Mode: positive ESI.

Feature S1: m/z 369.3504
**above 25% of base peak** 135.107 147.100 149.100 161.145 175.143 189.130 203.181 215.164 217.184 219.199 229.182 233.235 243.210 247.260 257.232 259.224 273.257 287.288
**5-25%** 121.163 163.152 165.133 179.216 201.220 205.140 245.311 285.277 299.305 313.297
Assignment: Tentative composition C27H45+. Much of the strong signal is not assigned to this ion. RT = 4334 s

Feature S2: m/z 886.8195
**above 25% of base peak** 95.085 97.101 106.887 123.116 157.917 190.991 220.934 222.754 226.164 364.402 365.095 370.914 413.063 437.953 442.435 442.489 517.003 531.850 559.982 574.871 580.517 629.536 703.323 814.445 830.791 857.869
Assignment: Tentative composition C57H108NO5+. RT = 4337 s

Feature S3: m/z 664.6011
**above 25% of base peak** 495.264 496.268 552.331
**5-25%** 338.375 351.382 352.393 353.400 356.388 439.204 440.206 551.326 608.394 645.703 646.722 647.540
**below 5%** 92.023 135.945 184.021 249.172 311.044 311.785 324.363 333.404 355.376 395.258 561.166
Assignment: Tentative composition C45H78NO2+. This scan alone may not settle the call. RT = 4341 s

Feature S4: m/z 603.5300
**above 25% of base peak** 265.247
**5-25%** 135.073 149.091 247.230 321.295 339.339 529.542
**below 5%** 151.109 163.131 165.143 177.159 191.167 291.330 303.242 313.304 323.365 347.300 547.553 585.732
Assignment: Ion formula C39H71O4+; adduct and structure open. This scan alone may not settle the call. Much of the strong signal is not assigned to this ion. RT = 4343 s

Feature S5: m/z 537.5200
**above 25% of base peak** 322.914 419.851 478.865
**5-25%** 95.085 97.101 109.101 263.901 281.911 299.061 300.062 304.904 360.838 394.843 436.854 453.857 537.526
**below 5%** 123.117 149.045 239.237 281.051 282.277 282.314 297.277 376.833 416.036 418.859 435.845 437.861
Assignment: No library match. Formula: undetermined. Small ions: 109.101 C8H13+, 97.101 C7H13+, 95.085 C7H11+. RT = 4358 s

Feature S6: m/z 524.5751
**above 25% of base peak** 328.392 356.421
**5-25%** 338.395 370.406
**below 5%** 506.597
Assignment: Ion formula C35H74NO+; adduct and structure open. This scan alone may not settle the call. RT = 4359 s

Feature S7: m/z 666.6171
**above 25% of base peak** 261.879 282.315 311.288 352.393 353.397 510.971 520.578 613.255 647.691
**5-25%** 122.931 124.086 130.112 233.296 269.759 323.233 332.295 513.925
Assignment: Tentative composition C45H80NO2+. RT = 4365 s

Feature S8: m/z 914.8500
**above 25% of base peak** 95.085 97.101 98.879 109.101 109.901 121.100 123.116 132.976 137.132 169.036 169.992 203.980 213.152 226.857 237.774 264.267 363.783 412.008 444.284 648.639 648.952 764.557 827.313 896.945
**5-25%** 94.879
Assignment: Tentative composition C59H112NO5+. RT = 4368 s

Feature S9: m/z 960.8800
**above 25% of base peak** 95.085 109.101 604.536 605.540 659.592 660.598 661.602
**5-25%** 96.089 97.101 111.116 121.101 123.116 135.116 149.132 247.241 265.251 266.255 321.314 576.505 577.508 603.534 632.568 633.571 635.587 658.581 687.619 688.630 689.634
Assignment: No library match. Formula: undetermined. Small ions: 149.132 C11H17+, 135.116 C10H15+, 123.116 C9H15+, 121.101 C9H13+, 111.116 C8H15+, 109.101 C8H13+, 97.101 C7H13+, 95.085 C7H11+. RT = 4371 s

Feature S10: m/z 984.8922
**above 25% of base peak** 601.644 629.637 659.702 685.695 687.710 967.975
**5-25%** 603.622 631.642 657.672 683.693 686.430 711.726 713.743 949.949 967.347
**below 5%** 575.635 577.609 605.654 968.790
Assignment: Tentative composition C63H118NO6+. RT = 4375 s

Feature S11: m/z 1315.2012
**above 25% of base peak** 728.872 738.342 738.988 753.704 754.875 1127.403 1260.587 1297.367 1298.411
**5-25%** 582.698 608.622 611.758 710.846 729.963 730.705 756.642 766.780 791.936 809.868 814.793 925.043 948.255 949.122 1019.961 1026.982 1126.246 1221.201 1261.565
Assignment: Tentative composition C90H156NO4+. Another ion of the same compound would help confirm this. Much of the strong signal is not assigned to this ion. RT = 4377 s

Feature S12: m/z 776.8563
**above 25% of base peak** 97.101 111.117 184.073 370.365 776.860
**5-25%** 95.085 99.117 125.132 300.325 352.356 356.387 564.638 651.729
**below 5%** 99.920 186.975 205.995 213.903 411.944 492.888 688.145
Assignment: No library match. Formula: undetermined. Small ions: 125.132 C9H17+, 111.117 C8H15+, 99.117 C7H15+, 97.101 C7H13+, 95.085 C7H11+. RT = 4383 s

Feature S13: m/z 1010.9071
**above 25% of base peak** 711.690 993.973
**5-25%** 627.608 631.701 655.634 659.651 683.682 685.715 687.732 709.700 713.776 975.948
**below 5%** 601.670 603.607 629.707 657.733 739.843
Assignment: Tentative composition C65H120NO6+. Much of the strong signal is not assigned to this ion. RT = 4385 s

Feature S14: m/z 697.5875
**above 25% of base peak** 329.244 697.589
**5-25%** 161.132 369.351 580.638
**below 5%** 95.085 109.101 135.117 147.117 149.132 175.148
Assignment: Ion C47H78NaO2+, likely [M+Na]+ of C47H78O2; structure open. Likely class: Steroids and steroid derivatives. RT = 4386 s.
Peak formulas, by exact mass: 147.117 C11H15+ | 161.132 C12H17+ | 329.244 C20H34NaO2+ | 369.351 C27H45+ | 697.589 precursor

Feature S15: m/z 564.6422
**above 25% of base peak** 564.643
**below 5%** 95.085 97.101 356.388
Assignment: Tentative composition C39H82N+. RT = 4396 s

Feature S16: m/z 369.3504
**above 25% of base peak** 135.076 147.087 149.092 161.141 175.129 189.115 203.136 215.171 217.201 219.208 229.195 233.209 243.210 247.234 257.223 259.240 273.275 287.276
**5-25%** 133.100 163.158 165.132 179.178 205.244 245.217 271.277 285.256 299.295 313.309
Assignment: Tentative composition C27H45+. Much of the strong signal is not assigned to this ion. RT = 4399 s

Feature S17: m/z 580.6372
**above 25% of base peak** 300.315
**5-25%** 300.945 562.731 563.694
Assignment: Ion formula C39H82NO+; adduct and structure open. This scan alone may not settle the call. RT = 4401 s

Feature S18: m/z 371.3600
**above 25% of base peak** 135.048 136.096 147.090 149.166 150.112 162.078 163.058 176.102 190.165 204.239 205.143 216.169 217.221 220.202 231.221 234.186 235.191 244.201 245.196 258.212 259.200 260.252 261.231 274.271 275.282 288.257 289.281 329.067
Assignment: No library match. Formula: undetermined. Small ions: 150.112 C6H16NO3+, 136.096 C5H14NO3+. RT = 4416 s

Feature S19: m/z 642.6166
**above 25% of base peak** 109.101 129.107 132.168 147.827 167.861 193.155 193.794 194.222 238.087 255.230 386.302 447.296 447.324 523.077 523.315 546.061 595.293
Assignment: Tentative composition C43H80NO2+. RT = 4420 s

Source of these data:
Sample origin: Homo sapiens
Mass spectrometer: LTQ Orbitrap Velos
Time: 36 h
Extract: MPLEx chloroform/methanol, organic phase
Method: lipidomics, positive mode, LTQ Orbitrap Velos, HSS T3 column
Material: primary human airway epithelial cells
Treatment: mock infection
Title: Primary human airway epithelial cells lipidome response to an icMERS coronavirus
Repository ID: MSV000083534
